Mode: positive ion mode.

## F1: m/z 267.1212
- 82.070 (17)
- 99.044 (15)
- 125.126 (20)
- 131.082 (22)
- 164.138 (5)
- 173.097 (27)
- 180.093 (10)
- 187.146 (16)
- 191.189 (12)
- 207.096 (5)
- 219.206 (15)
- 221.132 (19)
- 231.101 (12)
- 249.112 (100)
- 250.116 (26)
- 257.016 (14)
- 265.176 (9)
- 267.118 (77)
Tentative formulas, best first: C14H19O5+ (score 0.82, explains 36%). If right, neutral C14H18O5, [M+H]+. If C14H19O5+: assigned ions: 249.112 C14H17O4+, 231.101 C14H15O3+, 173.097 C12H13O+, 99.044 C5H7O2+. Precursor loses H2O to 249.112, 2 H2O to 231.101. Observed at 150 s.

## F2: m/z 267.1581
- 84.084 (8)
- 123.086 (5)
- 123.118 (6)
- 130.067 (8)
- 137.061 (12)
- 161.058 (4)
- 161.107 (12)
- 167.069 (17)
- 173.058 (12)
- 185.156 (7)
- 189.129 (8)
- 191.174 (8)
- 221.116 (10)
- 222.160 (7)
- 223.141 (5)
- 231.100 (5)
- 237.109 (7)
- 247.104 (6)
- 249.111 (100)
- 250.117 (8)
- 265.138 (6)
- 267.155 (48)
Tentative composition C15H23O4+. A better scan would help confirm this. Much of the strong signal is not assigned to this ion. Observed at 167 s.

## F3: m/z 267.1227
- 86.095 (7)
- 128.057 (7)
- 147.052 (10)
- 156.060 (10)
- 160.079 (11)
- 174.063 (7)
- 205.077 (8)
- 218.088 (7)
- 221.118 (13) <C13H17O3+ (CH2O2 lost)>
- 237.112 (11) <C13H17O4+ (CH2O lost)>
- 242.948 (6)
- 248.991 (10)
- 249.112 (100) <C14H17O4+ (H2O lost)>
- 249.146 (6)
- 250.115 (15)
- 251.187 (5)
- 267.121 (33) <C14H19O5+ (precursor)>
Tentative composition C14H19O5+. Observed at 169 s.

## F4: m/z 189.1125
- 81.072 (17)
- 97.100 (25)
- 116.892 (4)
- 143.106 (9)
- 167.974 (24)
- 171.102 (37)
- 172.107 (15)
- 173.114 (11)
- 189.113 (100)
Likely formula C9H16O4 ([M+H]+, ion C9H17O4+). Observed at 185 s.

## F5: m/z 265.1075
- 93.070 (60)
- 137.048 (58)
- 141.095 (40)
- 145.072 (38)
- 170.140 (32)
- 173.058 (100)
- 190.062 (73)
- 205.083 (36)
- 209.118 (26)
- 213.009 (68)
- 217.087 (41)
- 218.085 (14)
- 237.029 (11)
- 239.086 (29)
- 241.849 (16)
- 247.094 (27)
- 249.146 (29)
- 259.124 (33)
Tentative composition C14H17O5+. A better scan would help confirm this. Observed at 185 s.

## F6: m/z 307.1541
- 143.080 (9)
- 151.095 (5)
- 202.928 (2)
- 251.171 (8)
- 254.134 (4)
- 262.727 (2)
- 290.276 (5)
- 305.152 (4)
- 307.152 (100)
Tentative composition C17H23O5+. A better scan would help confirm this. Observed at 188 s.

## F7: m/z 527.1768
- 181.049 (100) <C9H9O4+>
- 182.052 (12)
- 185.082 (29)
- 199.064 (12)
- 325.093 (9) <C15H17O8+>
- 343.105 (16)
- 344.104 (5)
Likely formula C24H30O13 ([M+H]+, ion C24H31O13+). A better scan would help confirm this. Observed at 196 s.
Ranked candidates for C24H30O13 [M+H]+: COc1cc(C(=O)OCC2OC(Oc3cc(OC)c(OC)c(OC)c3)C(O)C(O)C2O)cc(OC)c1O: 0.16; something else: 0.84

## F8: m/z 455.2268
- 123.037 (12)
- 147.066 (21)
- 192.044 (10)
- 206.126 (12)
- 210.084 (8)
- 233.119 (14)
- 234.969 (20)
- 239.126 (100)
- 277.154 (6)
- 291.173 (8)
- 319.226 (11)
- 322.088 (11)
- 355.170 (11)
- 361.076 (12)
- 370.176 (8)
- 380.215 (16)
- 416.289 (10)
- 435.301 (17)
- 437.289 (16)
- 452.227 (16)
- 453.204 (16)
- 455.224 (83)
Tentative composition C21H36NaO9+. This ion alone may not settle the call. Observed at 259 s.

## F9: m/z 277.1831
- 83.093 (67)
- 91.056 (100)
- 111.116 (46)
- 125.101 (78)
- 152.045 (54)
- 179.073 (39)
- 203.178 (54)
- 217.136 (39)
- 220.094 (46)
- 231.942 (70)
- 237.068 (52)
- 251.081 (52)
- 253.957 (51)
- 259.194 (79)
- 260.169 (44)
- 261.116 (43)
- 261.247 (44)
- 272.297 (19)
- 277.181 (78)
Composition C14H29O3S+; not identified further. A better scan would help confirm this. Much of the strong signal is not assigned to this ion. Observed at 259 s.

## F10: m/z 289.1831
- 91.053 (4) <C7H7+ (C8H22O3S lost)>
- 95.087 (6)
- 109.109 (6)
- 119.085 (7) <C9H11+ (C6H18O3S lost)>
- 121.102 (16) <C9H13+ (C6H16O3S lost)>
- 137.058 (10)
- 189.169 (12)
- 228.230 (5)
- 230.156 (7)
- 247.139 (8)
- 252.204 (5)
- 271.172 (100) <C15H27O2S+ (H2O lost)>
- 271.234 (9)
- 272.175 (13)
- 289.186 (19)
Likely formula C15H28O3S ([M+H]+, ion C15H29O3S+). A better scan would help confirm this. Observed at 271 s.

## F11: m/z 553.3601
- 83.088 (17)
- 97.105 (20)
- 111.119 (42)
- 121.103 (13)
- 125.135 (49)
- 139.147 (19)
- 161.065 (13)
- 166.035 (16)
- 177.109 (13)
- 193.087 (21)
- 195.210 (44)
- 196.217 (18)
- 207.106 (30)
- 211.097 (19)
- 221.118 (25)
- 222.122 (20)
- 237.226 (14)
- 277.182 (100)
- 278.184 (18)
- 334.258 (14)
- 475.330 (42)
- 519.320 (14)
The ion at 277.182 would be the monomer if this is a proton-bound dimer. Fragments with one fitting formula: 139.147 C10H19+. Observed at 290 s.

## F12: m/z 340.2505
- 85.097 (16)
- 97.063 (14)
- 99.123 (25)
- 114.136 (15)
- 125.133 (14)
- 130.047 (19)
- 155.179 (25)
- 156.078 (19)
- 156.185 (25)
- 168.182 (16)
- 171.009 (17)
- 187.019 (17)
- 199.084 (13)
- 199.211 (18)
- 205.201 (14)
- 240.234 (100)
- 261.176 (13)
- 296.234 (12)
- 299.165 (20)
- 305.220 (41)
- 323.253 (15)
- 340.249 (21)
Fragments with one fitting formula: 155.179 C11H23+, 125.133 C9H17+. Observed at 293 s.

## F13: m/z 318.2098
- 81.071 (9)
- 83.086 (15) <C6H11+>
- 85.102 (9) <C6H13+>
- 97.100 (100) <C7H13+>
- 111.117 (75) <C8H15+>
- 113.131 (7) <C8H17+>
- 125.129 (34)
- 135.121 (10)
- 139.148 (6) <C10H19+ (C6H13NO3S lost)>
- 140.152 (9)
- 154.172 (7)
- 180.078 (7)
- 193.098 (10)
- 197.082 (5)
- 207.111 (7)
- 221.121 (8) <C10H21O3S+ (C6H11N lost)>
- 265.213 (5)
- 277.182 (8) <C14H29O3S+ (C2H3N lost)>
- 298.263 (6)
- 300.191 (6)
- 300.230 (6)
- 316.288 (14)
Tentative composition C16H32NO3S+. Observed at 298 s.

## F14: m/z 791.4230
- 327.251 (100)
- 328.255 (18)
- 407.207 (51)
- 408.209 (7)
Tentative composition C34H72NaO14S2+. Observed at 321 s.

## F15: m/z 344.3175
- 95.090 (9)
- 97.069 (10)
- 121.119 (9)
- 135.082 (7)
- 153.121 (5)
- 159.115 (8)
- 161.095 (7)
- 163.074 (6)
- 164.089 (4)
- 173.138 (6)
- 240.234 (100) <C15H30NO+ (C5H12O2 lost)>
- 241.237 (7)
- 278.288 (11)
- 288.267 (5)
- 298.206 (9)
- 305.210 (7)
- 308.296 (10) <C20H38NO+ (2 H2O lost)>
- 323.224 (6)
- 325.149 (6)
- 327.235 (24)
- 328.245 (4)
- 344.315 (28) <C20H42NO3+ (precursor)>
Composition C20H42NO3+; not identified further. A better scan would help confirm this. Observed at 340 s.

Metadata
Species: Homo sapiens
Acquired on: maXis
Preparation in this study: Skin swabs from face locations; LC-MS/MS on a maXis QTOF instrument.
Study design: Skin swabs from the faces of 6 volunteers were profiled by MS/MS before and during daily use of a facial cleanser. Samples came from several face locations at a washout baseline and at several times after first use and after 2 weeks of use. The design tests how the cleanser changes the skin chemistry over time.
Sample metadata: material: facial skin swab; time: day 14, 0 hours after use; treatment: Colgate facial cleanser
Data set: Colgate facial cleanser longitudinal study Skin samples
